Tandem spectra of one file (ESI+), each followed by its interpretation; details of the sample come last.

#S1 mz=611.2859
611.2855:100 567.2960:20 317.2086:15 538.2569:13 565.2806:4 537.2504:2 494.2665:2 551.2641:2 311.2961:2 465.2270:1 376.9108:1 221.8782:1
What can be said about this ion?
Losses from the precursor: CO2 to 567.2960, CH2O2 to 565.2806. Ion formula probably C35H39N4O6+. Elutes at 16.1 min.
Candidates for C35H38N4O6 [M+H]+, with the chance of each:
  CCC1c2cc3[nH]c4c(c3C)C(=O)C(C(=O)O)c4c3nc(cc4[nH]c(cc(n2)C1C)c(C(C)=O)c4C)C(C)C3CCC(=O)OC (8%)
  C=Cc1c(C)c2cc3nc(c(CC(=O)OC)c4nc(cc5[nH]c(cc1[nH]2)c(C)c5CC)C(C)=C4C(=O)O)C(CCC(=O)O)C3C (7%)
  C=CC1=C(C)C(C=c2[nH]c(=Cc3[nH]c(C=C4NC(=O)C(C)=C4C=C)c(C)c3CCC(=O)OC)c(CCC(=O)OC)c2C)=NC1=O (6%)
  something else (79%)

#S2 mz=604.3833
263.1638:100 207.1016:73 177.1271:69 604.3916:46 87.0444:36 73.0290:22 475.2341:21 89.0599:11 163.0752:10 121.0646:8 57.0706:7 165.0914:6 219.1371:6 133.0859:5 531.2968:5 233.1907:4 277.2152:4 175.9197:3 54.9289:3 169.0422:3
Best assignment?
[M+NH4]+ of C34H50O8, probably Cc1cc(CCC(=O)OCCOCCOCCOC(=O)CCc2cc(C)c(O)c(C(C)(C)C)c2)cc(C(C)(C)C)c1O. Elutes at 16.8 min.
Candidates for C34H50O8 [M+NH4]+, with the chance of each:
  Cc1cc(CCC(=O)OCCOCCOCCOC(=O)CCc2cc(C)c(O)c(C(C)(C)C)c2)cc(C(C)(C)C)c1O (82%)
  something else (18%)

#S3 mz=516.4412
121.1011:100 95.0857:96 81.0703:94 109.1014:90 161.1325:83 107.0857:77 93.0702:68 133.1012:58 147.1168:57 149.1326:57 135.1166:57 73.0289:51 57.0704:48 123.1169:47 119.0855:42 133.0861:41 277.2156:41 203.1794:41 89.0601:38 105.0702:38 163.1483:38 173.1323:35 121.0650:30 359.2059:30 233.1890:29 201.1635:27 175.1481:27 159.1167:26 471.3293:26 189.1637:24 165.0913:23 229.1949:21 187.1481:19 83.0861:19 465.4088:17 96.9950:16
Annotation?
Ion formula probably C33H58NO3+. Elutes at 17.1 min.

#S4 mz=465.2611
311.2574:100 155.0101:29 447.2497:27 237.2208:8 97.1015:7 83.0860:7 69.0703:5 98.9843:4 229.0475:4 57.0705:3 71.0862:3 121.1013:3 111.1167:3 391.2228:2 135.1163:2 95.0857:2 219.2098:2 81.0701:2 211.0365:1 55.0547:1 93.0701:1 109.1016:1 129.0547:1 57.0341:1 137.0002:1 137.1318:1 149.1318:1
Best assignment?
Losses from the precursor: H2O to 447.2497. Tentatively the lipid LPG 16:1 (C22H43O9P, [M+H-H2O]+). Elutes at 15.6 min.

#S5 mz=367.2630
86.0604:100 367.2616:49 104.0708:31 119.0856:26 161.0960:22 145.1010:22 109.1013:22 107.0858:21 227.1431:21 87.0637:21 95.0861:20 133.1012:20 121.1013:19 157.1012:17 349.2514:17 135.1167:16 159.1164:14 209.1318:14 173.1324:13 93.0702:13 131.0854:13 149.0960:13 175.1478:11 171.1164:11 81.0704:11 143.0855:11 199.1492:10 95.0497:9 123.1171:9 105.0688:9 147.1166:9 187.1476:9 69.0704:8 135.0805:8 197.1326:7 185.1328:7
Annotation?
The ion is C25H35O2+. Elutes at 17.3 min.
Candidates, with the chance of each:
  CC(C=O)=CC=CC=C(C)C=CC=C(C)C=CC1C(C)=CC(O)CC1(C)C as [M+H]+ (19%)
  CC(C=O)=CC=CC=C(C)C=CC=C(C)C=CC1(O)C(C)(C)CCCC1(C)O as [M+H-H2O]+ (8%)
  something else (73%)

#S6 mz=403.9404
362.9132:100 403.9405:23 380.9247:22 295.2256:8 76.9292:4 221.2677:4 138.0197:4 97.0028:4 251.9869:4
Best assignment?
Likely inorganic or metal-containing ion. This scan alone may not settle the call. Elutes at 16.4 min.

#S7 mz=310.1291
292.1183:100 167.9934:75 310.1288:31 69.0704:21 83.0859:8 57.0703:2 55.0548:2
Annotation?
Losses from the precursor: H2O to 292.1183. Ion C16H24NOS2+, likely [M+H]+ of C16H23NOS2; structure open. Elutes at 17.3 min.

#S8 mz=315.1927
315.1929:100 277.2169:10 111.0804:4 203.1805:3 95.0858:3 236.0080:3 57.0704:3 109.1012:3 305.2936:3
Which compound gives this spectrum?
The ion is C18H28NaO3+. This ion alone may not settle the call. Elutes at 15.5 min.

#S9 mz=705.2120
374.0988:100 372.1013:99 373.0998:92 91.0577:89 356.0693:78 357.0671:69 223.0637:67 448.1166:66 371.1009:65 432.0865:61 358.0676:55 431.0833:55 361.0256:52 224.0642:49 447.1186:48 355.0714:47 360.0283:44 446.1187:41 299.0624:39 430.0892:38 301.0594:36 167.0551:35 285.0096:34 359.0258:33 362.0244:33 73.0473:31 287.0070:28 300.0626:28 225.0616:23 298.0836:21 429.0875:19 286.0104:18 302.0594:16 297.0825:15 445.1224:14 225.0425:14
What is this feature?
Formula: undetermined. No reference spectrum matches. Elutes at 17.0 min.

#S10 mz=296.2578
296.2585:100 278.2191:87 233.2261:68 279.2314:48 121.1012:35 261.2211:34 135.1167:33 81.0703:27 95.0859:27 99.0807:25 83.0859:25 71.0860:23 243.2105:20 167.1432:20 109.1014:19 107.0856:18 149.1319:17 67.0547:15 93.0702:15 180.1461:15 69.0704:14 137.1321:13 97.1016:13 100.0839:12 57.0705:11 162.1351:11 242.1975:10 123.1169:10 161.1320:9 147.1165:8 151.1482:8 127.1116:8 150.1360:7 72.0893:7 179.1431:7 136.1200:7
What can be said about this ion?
Losses from the precursor: NH3 to 279.2314, H2O + NH3 to 261.2211. The ion is C18H34NO2+. This scan alone may not settle the call. Elutes at 15.7 min.

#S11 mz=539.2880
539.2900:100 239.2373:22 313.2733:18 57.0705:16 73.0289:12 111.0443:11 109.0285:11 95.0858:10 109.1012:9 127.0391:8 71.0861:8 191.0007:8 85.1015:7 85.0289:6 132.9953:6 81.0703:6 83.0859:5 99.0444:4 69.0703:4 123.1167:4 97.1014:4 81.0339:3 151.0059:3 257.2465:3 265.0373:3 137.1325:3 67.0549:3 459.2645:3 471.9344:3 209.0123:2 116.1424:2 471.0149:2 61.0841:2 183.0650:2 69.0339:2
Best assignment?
Ion formula probably C25H47O10S+. Elutes at 15.5 min.

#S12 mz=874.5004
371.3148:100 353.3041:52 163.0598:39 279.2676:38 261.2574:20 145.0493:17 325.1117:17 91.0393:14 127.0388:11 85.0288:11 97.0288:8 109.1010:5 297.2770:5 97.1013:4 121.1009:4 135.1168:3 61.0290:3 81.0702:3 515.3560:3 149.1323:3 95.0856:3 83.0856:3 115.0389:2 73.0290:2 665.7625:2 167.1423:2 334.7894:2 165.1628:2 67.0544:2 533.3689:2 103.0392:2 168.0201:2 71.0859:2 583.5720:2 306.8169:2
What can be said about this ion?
Low-mass fragments fit 163.0598 C6H11O5+, 145.0493 C6H9O4+, 127.0388 C6H7O3+, 109.1010 C8H13+, 97.0288 C5H5O2+, 91.0393 C3H7O3+, 85.0288 C4H5O2+. Possible markers: 163.0598 (hexose oxonium). Formula: undetermined. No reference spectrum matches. Elutes at 16.0 min.

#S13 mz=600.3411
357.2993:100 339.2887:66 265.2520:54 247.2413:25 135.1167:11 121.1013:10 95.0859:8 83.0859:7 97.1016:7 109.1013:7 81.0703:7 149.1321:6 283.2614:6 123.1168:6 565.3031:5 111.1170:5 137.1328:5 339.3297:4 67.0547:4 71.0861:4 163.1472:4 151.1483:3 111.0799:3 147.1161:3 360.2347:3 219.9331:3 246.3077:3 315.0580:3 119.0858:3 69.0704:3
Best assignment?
Tentatively the lipid SQMG 18:1 (C27H50O11S, [M+NH4]+). Elutes at 15.9 min.

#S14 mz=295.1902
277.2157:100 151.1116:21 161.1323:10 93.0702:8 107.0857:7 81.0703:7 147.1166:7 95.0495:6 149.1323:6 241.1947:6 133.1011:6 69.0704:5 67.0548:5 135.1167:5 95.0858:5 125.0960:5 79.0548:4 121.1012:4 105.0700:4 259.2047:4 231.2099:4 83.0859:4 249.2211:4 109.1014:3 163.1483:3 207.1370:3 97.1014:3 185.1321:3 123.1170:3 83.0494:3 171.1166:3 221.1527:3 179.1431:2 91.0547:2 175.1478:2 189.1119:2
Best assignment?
The ion is C17H27O4+. Some main peaks are unassigned, so the spectrum may be mixed. Elutes at 16.0 min.

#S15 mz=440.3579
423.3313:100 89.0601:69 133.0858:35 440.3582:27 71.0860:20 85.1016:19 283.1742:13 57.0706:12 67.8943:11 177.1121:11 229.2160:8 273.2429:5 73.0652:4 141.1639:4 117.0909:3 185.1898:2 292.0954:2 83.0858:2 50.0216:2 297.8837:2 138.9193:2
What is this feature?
Losses from the precursor: NH3 to 423.3313. Tentatively CCCCCCCCCCOCCOCCOCCOCCOCCOCCO or a related isomer (C22H46O7, [M+NH4]+). Class: Organooxygen compounds. Elutes at 15.7 min.
Candidates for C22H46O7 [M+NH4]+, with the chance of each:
  CCCCCCCCCCOCCOCCOCCOCCOCCOCCO (62%)
  CC(C)CCCCCCCOCCOCCOCCOCCOCCOCCO (6%)
  something else (32%)

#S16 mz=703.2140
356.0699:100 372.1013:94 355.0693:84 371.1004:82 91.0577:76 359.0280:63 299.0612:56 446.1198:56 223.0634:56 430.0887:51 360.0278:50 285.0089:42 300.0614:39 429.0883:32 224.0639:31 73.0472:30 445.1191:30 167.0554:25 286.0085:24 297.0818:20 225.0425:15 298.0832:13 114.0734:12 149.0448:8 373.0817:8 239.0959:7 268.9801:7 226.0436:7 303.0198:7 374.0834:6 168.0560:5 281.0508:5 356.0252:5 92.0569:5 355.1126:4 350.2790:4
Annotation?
Likely siloxane background ion. Elutes at 17.0 min.

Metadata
Species: Solanum
Mass spectrometer: Q Exactive Plus
Preparation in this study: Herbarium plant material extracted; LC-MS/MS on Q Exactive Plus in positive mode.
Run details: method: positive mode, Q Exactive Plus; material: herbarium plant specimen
Dataset: RFA Herbarium Solanum samples 2018
Keywords: Solanum, Herbarium
